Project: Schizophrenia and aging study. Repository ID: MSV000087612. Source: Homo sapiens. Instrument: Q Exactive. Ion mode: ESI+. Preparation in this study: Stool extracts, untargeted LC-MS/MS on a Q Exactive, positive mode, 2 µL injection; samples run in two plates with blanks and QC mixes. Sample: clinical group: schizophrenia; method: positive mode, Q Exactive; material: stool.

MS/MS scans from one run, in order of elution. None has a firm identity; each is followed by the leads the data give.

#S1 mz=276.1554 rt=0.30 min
60.056 / 1, 69.034 / 1 C4H5O+, 70.065 / 2 C4H8N+, 73.065 / 3 C4H9O+, 80.948 / 1, 81.034 / 2 C5H5O+, 83.049 / 1 C5H7O+, 84.081 / 1 C5H10N+, 90.091 / 1 C4H12NO+, 97.028 / 1 C5H5O2+, 98.035 / 2 C3H4N3O+, 98.060 / 3 C5H8NO+, 99.044 / 1 C5H7O2+, 110.964 / 1, 113.015 / 1, 116.070 / 1 C5H10NO2+, 117.055 / 1 C5H9O3+, 126.055 / 2 C6H8NO2+, 132.113 / 10 C5H14N3O+, 144.066 / 3 C6H10NO3+, 146.127 / 1, 151.879 / 1, 165.055 / 2 C9H9O3+, 168.077 / 2, 170.093 / 1 C7H12N3O2+, 178.980 / 1, 186.087 / 2 C7H12N3O3+, 204.098 / 2 C7H14N3O4+, 216.123 / 2 C10H18NO4+, 240.087 / 1, 253.881 / 1, 258.097 / 1, 258.133 / 4, 258.145 / 10 C11H20N3O4+, 259.148 / 2, 276.155 / 100 C11H22N3O5+ (precursor)
Interpretation: Tentative composition C11H22N3O5+.

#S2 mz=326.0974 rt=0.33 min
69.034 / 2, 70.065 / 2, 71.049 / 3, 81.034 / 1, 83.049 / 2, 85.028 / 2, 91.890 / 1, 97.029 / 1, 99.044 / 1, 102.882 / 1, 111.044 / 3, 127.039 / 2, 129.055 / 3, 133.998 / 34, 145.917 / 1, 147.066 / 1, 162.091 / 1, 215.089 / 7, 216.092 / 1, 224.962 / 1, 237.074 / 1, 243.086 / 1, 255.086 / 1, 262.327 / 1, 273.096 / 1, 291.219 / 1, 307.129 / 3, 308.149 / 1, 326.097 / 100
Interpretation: Fragments with one fitting formula: 129.055 C6H9O3+, 127.039 C6H7O3+, 111.044 C6H7O2+, 85.028 C4H5O2+, 71.049 C4H7O+, 69.034 C4H5O+. Ranked ion formulas (unconfirmed): C9H22NNaO8P+ (78% of fragment height).

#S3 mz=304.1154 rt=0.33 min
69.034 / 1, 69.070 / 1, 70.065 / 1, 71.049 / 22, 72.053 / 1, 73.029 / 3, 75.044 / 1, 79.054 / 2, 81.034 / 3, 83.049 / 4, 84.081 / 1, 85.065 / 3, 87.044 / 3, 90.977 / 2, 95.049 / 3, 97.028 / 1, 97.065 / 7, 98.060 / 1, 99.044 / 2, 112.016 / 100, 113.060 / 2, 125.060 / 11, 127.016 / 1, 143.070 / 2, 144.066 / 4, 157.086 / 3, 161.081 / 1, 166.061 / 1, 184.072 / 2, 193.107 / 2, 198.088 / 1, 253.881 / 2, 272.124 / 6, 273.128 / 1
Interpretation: Fragments with one fitting formula: 125.060 C7H9O2+, 97.065 C6H9O+, 71.049 C4H7O+. Ranked ion formulas (unconfirmed): C9H23NO8P+ (89% of fragment height).

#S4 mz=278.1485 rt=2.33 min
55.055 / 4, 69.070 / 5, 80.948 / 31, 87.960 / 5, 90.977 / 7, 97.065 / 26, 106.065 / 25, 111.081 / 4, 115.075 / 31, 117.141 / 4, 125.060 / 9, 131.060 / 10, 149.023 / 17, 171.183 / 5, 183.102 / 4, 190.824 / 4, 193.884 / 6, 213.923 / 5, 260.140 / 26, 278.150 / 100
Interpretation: Fragments with one fitting formula: 131.060 C8H7N2+, 125.060 C7H9O2+, 115.075 C6H11O2+, 111.081 C7H11O+, 106.065 C7H8N+, 97.065 C6H9O+, 69.070 C5H9+, 55.055 C4H7+.

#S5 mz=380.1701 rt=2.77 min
57.034 / 2, 71.049 / 2, 73.029 / 2, 79.054 / 3, 81.070 / 2, 91.890 / 2, 93.070 / 2, 95.049 / 4, 99.044 / 2, 121.065 / 100 C8H9O+, 122.068 / 7, 128.071 / 4 C6H10NO2+, 138.092 / 19 C8H12NO+, 163.075 / 2, 164.070 / 3, 187.144 / 2, 205.101 / 13 C16H13+, 248.128 / 2, 300.160 / 2, 305.253 / 2, 311.021 / 2, 317.153 / 3, 380.170 / 28 C19H26NO7+ (precursor)
Interpretation: Tentative composition C19H26NO7+.

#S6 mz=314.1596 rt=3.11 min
55.055 / 10 C4H7+, 64.978 / 6, 68.924 / 6, 83.086 / 17 C6H11+, 90.977 / 11, 126.092 / 100 C7H12NO+, 133.065 / 20 C9H9O+, 149.060 / 15 C9H9O2+, 177.048 / 6, 177.055 / 20, 208.764 / 7, 236.128 / 7 C13H18NO3+, 258.185 / 7, 278.139 / 11 C15H20NO4+, 314.158 / 13 C15H24NO6+ (precursor)
Interpretation: Tentative composition C15H24NO6+.

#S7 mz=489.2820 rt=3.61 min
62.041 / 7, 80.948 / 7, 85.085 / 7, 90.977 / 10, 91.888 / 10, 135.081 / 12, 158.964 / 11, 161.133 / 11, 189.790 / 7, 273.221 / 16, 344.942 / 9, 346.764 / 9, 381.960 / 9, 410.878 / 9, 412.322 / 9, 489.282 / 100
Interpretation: Composition C26H42NaO7+; not identified further. This ion alone may not settle the call.

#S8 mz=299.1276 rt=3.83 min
55.977 / 4, 58.066 / 9, 60.074 / 4, 65.936 / 6, 69.070 / 5 C5H9+, 81.070 / 8 C6H9+, 86.060 / 32, 89.060 / 14, 91.888 / 6, 93.070 / 6 C7H9+, 95.085 / 9 C7H11+, 107.049 / 61 C7H7O+, 109.101 / 6 C8H13+, 117.988 / 5, 123.080 / 12 C8H11O+, 123.117 / 48, 133.065 / 100 C9H9O+, 133.086 / 13, 134.068 / 11, 137.096 / 5 C9H13O+, 145.065 / 11 C10H9O+, 149.060 / 7 C9H9O2+, 168.138 / 12, 263.106 / 15 C18H15O2+, 275.927 / 6, 293.853 / 5
Interpretation: Tentative composition C18H19O4+. May be an in-source fragment.

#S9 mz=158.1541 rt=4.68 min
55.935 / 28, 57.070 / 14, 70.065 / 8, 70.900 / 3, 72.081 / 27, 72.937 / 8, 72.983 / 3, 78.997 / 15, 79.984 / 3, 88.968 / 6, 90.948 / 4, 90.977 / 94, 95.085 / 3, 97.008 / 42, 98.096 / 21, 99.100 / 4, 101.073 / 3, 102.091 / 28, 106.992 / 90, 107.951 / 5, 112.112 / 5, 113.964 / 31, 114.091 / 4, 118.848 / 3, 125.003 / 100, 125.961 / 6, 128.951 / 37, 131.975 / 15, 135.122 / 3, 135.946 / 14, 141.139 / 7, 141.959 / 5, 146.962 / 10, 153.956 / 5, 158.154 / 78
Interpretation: Tentative composition C9H20NO+. Some main peaks are unassigned, so the spectrum may be mixed.

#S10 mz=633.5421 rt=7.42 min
53.031 / 4, 74.016 / 4, 90.977 / 11, 110.058 / 4, 140.171 / 4, 147.117 / 5 C11H15+, 159.110 / 4, 162.892 / 5, 198.209 / 4, 262.252 / 5, 323.255 / 100 C18H36NaO3+, 324.259 / 11, 357.279 / 6, 593.787 / 5, 633.543 / 71 C38H74NaO5+ (precursor)
Interpretation: C38H74NaO5+; most likely C38H74O5 as [M+Na]+. No structure assigned. This ion alone may not settle the call.
